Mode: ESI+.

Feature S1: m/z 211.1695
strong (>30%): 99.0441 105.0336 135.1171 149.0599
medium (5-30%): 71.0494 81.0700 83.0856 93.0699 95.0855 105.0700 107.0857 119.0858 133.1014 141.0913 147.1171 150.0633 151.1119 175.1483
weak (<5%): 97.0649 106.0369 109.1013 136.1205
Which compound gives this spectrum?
Likely formula C13H22O2 ([M+H]+, ion C13H23O2+). RT = 220 s

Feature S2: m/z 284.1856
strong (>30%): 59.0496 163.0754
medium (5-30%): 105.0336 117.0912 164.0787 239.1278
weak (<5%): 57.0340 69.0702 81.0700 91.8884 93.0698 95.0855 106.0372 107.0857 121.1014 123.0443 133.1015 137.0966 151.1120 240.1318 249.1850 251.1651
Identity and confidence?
Tentative composition C15H26NO4+. Much of the strong signal is not assigned to this ion. RT = 235 s

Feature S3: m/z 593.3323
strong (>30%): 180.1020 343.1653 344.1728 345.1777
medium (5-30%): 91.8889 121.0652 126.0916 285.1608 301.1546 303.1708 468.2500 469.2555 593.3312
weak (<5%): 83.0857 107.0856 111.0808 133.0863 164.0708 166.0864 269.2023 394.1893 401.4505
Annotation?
Tentatively Urobilinogen, CCC1=C(C)C(Cc2[nH]c(Cc3[nH]c(CC4NC(=O)C(C)=C4CC)c(C)c3CCC(=O)O)c(CCC(=O)O)c2C)NC1=O (C33H44N4O6, [M+H]+). Likely class: Tetrapyrroles and derivatives. (p = 0.58). RT = 235 s.
Chance of each structure for C33H44N4O6 [M+H]+: 0.58 Urobilinogen, CCC1=C(C)C(Cc2[nH]c(Cc3[nH]c(CC4NC(=O)C(C)=C4CC)c(C)c3CCC(=O)O)c(CCC(=O)O)c2C)NC1=O | 0.05 CCC=C(C)C(Cc1[nH]c(C=C2N=C(CC3NC(=O)C(C)=C3CC)C(C)=C2CCC(=O)O)c(CCC(=O)O)c1C)NC=O | 0.37 something else
Peaks: 83.0857 C6H11+ | 107.0856 C8H11+ | 121.0652 C8H9O+ | 126.0916 C7H12NO+ | 166.0864 C9H12NO2+ | 180.1020 C10H14NO2+ | 269.2023 C18H25N2+ | 285.1608 C17H21N2O2+ | 301.1546 C17H21N2O3+ | 303.1708 C17H23N2O3+ | 343.1653 C19H23N2O4+ | 344.1728 C19H24N2O4+• | 468.2500 C26H34N3O5+ loss of C7H11NO | 593.3312 precursor

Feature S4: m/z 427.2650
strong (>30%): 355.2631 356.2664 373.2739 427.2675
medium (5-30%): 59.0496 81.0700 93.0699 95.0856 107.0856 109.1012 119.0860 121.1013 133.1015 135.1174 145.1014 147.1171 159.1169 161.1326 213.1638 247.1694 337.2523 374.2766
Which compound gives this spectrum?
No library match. No confident formula. By mass alone: 161.1326 C12H17+, 159.1169 C12H15+, 147.1171 C11H15+, 145.1014 C11H13+, 135.1174 C10H15+, 133.1015 C10H13+, 121.1013 C9H13+, 119.0860 C9H11+, 109.1012 C8H13+, 107.0856 C8H11+, 95.0856 C7H11+, 93.0699 C7H9+, 81.0700 C6H9+, 59.0496 C3H7O+. RT = 236 s

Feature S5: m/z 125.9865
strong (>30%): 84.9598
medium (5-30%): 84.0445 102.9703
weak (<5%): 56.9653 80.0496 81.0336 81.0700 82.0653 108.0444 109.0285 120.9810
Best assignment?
Probably not a sample metabolite as such: calcium adduct ion, CaC3H4NO2+. (p = 0.65). RT = 238 s

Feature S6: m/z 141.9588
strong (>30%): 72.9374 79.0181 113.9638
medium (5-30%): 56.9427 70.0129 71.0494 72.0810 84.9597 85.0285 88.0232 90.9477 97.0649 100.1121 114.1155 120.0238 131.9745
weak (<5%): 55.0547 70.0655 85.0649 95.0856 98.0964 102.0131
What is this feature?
Probably not a sample metabolite as such: iron adduct ion, FeC3H4NO2+. (p = 0.97). RT = 239 s

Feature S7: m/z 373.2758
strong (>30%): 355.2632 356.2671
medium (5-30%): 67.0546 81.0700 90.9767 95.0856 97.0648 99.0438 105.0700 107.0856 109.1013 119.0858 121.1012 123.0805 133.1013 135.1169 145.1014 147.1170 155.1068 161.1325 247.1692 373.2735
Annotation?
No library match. No confident formula. By mass alone: 161.1325 C12H17+, 155.1068 C9H15O2+, 147.1170 C11H15+, 145.1014 C11H13+, 135.1169 C10H15+, 133.1013 C10H13+, 123.0805 C8H11O+, 121.1012 C9H13+, 119.0858 C9H11+, 109.1013 C8H13+, 107.0856 C8H11+, 105.0700 C8H9+, 99.0438 C5H7O2+, 97.0648 C6H9O+, 95.0856 C7H11+, 81.0700 C6H9+, 67.0546 C5H7+. RT = 247 s

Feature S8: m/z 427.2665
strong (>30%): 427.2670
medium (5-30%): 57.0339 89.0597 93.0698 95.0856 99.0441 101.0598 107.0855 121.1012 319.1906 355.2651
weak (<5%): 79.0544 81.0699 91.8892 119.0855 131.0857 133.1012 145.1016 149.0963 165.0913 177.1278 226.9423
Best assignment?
Likely formula C21H40O7 ([M+Na]+, ion C21H40NaO7+). Likely class: Fatty Acyls. This ion alone may not settle the call. (p = 0.87). RT = 249 s.
Peaks: 57.0339 C3H5O+ | 79.0544 C6H7+ | 81.0699 C6H9+ | 89.0597 C4H9O2+ | 93.0698 C7H9+ | 95.0856 C7H11+ | 99.0441 C5H7O2+ | 101.0598 C5H9O2+ | 107.0855 C8H11+ | 119.0855 C9H11+ | 121.1012 C9H13+ | 131.0857 C10H11+ | 133.1012 C10H13+ | 145.1016 C11H13+ | 149.0963 C10H13O+ | 165.0913 C10H13O2+ | 177.1278 C12H17O+ | 427.2670 precursor

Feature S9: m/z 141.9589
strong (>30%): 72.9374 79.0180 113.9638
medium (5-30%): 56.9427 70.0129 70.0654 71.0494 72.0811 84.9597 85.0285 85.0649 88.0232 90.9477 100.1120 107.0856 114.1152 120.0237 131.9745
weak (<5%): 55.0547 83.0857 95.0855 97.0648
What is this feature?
Probably not a sample metabolite as such: iron adduct ion, FeC3H4NO2+. (p = 0.97). RT = 250 s

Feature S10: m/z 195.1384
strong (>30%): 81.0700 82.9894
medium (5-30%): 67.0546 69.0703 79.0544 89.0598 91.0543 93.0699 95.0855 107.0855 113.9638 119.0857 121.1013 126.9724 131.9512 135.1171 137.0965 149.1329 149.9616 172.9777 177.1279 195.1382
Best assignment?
Ion formula C12H19O2+; adduct and structure open. (p = 0.99). RT = 255 s.
Peaks: 67.0546 C5H7+ loss of C7H12O2 | 69.0703 C5H9+ loss of C7H10O2 | 79.0544 C6H7+ loss of C6H12O2 | 81.0700 C6H9+ loss of C6H10O2 | 91.0543 C7H7+ loss of C5H12O2 | 93.0699 C7H9+ loss of C5H10O2 | 95.0855 C7H11+ loss of C5H8O2 | 107.0855 C8H11+ loss of C4H8O2 | 119.0857 C9H11+ loss of C3H8O2 | 121.1013 C9H13+ loss of C3H6O2 | 135.1171 C10H15+ loss of C2H4O2 | 137.0965 C9H13O+ loss of C3H6O | 149.1329 C11H17+ loss of CH2O2 | 177.1279 C12H17O+ loss of H2O | 195.1382 precursor

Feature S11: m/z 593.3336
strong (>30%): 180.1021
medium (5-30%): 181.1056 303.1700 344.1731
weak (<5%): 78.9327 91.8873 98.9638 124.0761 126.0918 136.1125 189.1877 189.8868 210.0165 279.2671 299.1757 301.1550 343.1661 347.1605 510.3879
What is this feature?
Tentatively Urobilinogen, CCC1=C(C)C(Cc2[nH]c(Cc3[nH]c(CC4NC(=O)C(C)=C4CC)c(C)c3CCC(=O)O)c(CCC(=O)O)c2C)NC1=O (C33H44N4O6, [M+H]+). (p = 0.61). RT = 257 s.
Chance of each structure for C33H44N4O6 [M+H]+: 0.61 Urobilinogen, CCC1=C(C)C(Cc2[nH]c(Cc3[nH]c(CC4NC(=O)C(C)=C4CC)c(C)c3CCC(=O)O)c(CCC(=O)O)c2C)NC1=O | 0.06 CCC1=C(C)C(Cc2[nH]c(Cc3[nH]c(CC4NC(=O)C(CC)=C4C)c(C)c3CCC(=O)O)c(CCC(=O)O)c2C)NC1=O | 0.33 something else
Peaks: 136.1125 C9H14N+ | 180.1021 C10H14NO2+ | 301.1550 C17H21N2O3+ | 303.1700 C17H23N2O3+ | 343.1661 C19H23N2O4+ | 344.1731 C19H24N2O4+•

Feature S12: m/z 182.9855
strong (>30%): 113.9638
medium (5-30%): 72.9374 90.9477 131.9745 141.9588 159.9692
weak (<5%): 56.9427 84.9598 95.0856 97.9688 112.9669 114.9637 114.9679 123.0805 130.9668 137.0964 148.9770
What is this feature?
Reads as inorganic or metal-containing ion. (p = 0.80). RT = 258 s

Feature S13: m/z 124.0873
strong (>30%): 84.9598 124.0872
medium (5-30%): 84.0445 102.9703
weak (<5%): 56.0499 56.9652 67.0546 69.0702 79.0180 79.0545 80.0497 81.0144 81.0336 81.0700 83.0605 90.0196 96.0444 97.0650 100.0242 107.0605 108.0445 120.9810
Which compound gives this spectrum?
Tentative composition C6H10N3+. This spectrum alone may not be enough to confirm it. RT = 270 s

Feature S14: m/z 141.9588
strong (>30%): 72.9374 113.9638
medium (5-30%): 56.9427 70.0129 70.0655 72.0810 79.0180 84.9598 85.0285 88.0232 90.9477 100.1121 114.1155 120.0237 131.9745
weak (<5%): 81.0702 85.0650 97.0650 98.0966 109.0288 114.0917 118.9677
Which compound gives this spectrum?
Probably not a sample metabolite as such: iron adduct ion, FeC3H4NO2+. (p = 0.97). RT = 273 s

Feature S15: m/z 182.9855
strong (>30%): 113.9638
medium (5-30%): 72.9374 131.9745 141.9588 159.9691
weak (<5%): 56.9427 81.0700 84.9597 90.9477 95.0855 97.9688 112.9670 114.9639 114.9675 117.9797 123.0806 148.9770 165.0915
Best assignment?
Reads as inorganic or metal-containing ion. (p = 0.80). RT = 273 s

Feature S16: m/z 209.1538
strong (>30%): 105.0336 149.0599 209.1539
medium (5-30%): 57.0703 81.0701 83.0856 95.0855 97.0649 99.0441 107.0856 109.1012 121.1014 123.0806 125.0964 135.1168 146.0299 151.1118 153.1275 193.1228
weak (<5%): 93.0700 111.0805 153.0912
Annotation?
Tentative composition C13H21O2+. (p = 0.67). RT = 278 s.
Peaks: 57.0703 C4H9+ loss of C9H12O2 | 81.0701 C6H9+ loss of C7H12O2 | 83.0856 C6H11+ loss of C7H10O2 | 93.0700 C7H9+ loss of C6H12O2 | 95.0855 C7H11+ loss of C6H10O2 | 97.0649 C6H9O+ loss of C7H12O | 99.0441 C5H7O2+ loss of C8H14 | 105.0336 C7H5O+ loss of C6H16O | 107.0856 C8H11+ loss of C5H10O2 | 109.1012 C8H13+ loss of C5H8O2 | 111.0805 C7H11O+ loss of C6H10O | 121.1014 C9H13+ loss of C4H8O2 | 123.0806 C8H11O+ loss of C5H10O | 125.0964 C8H13O+ loss of C5H8O | 135.1168 C10H15+ loss of C3H6O2 | 151.1118 C10H15O+ loss of C3H6O | 153.0912 C9H13O2+ loss of C4H8 | 153.1275 C10H17O+ loss of C3H4O | 193.1228 C12H17O2+ loss of CH4 | 209.1539 precursor

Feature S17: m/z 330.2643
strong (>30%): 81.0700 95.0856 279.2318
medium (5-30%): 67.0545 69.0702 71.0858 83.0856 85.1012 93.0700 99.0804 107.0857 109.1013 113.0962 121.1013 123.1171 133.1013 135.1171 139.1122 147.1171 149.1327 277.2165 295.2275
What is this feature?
Likely formula C18H32O4 ([M+NH4]+, ion C18H36NO4+). Likely class: Fatty Acyls. (p = 0.96). RT = 286 s.
Peaks: 67.0545 C5H7+ | 69.0702 C5H9+ | 71.0858 C5H11+ | 81.0700 C6H9+ | 83.0856 C6H11+ | 85.1012 C6H13+ | 93.0700 C7H9+ | 95.0856 C7H11+ | 99.0804 C6H11O+ | 107.0857 C8H11+ | 109.1013 C8H13+ | 113.0962 C7H13O+ | 121.1013 C9H13+ | 123.1171 C9H15+ | 133.1013 C10H13+ loss of C8H23NO4 | 135.1171 C10H15+ loss of C8H21NO4 | 139.1122 C9H15O+ loss of C9H21NO3 | 147.1171 C11H15+ loss of C7H21NO4 | 149.1327 C11H17+ loss of C7H19NO4 | 277.2165 C18H29O2+ loss of 2 H2O + NH3 | 295.2275 C18H31O3+ loss of H2O + NH3

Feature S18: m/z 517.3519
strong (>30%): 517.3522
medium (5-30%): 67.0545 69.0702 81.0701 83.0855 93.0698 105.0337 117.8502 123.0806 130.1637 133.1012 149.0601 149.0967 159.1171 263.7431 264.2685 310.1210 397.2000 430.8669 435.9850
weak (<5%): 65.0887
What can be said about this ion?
Tentative composition C31H49O6+. (p = 0.76). RT = 290 s.
Chance of each structure for C31H48O6 [M+H]+: 0.29 Fusidic acid, CC(=O)OC1CC2(C)C(CC(O)C3C4(C)CCC(O)C(C)C4CCC32C)C1=C(CCC=C(C)C)C(=O)O | 0.06 CCOC(=O)C1CC1C(C)C1CCC2C3C(OC(C)=O)CC4CC(OC(C)=O)CCC4(C)C3CCC12C | 0.65 something else
Peaks: 67.0545 C5H7+ | 69.0702 C5H9+ | 81.0701 C6H9+ | 83.0855 C6H11+ | 93.0698 C7H9+ | 105.0337 C7H5O+ | 123.0806 C8H11O+ | 133.1012 C10H13+ | 149.0601 C9H9O2+ | 149.0967 C10H13O+ | 159.1171 C12H15+ | 517.3522 precursor

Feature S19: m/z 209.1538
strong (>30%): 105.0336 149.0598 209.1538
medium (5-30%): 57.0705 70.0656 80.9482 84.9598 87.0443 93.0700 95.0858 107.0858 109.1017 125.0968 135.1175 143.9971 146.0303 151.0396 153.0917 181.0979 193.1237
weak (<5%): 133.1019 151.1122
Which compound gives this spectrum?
Tentative composition C13H21O2+. Much of the strong signal is not assigned to this ion. RT = 292 s

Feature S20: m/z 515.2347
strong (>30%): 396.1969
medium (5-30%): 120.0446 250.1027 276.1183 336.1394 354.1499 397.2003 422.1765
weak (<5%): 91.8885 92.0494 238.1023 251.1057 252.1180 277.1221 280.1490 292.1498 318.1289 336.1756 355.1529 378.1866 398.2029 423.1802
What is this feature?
[M+H]+ of C31H31FN2O4, probably CC(C)c1c(C(=O)Nc2ccccc2)c(-c2ccccc2)c(-c2ccc(F)cc2)n1CCC(O)CC(=O)O. Likely class: Pyrroles. (p = 0.71). RT = 299 s.
Chance of each structure for C31H31FN2O4 [M+H]+: 0.71 CC(C)c1c(C(=O)Nc2ccccc2)c(-c2ccccc2)c(-c2ccc(F)cc2)n1CCC(O)CC(=O)O | 0.29 something else
Peaks: 120.0446 C7H6NO+ (*C(=O)Nc1ccccc1) | 250.1027 C17H13FN+ | 276.1183 C19H15FN+ | 292.1498 C20H19FN+

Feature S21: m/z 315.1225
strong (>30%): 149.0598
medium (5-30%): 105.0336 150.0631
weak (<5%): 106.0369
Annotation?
[M+H]+ of C18H18O5, probably Diethylene glycol dibenzoate, O=C(OCCOCCOC(=O)c1ccccc1)c1ccccc1. (p = 0.84). RT = 302 s.
Chance of each structure for C18H18O5 [M+H]+: 0.84 Diethylene glycol dibenzoate, O=C(OCCOCCOC(=O)c1ccccc1)c1ccccc1 | 0.16 something else
Peaks: 105.0336 C7H5O+ benzoyl | 149.0598 C9H9O2+ (*CCOC(=O)c1ccccc1)

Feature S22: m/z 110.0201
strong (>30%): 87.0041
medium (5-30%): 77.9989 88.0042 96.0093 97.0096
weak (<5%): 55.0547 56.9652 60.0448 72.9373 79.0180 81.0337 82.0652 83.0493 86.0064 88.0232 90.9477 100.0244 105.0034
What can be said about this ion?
Probably not a sample metabolite as such: magnesium adduct ion, MgC2H4N3O+. A better scan would help confirm this. (p = 0.89). RT = 302 s
